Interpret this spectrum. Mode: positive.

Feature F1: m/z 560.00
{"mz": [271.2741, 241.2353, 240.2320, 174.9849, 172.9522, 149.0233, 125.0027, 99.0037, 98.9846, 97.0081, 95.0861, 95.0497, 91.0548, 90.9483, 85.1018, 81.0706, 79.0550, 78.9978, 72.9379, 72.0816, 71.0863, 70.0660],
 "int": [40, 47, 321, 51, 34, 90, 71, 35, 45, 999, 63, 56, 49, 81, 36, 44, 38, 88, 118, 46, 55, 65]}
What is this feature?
Reads as inorganic or metal-containing ion. This scan alone may not settle the call. RT 24.1 min.

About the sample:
Instrument: Q Exactive
Dataset: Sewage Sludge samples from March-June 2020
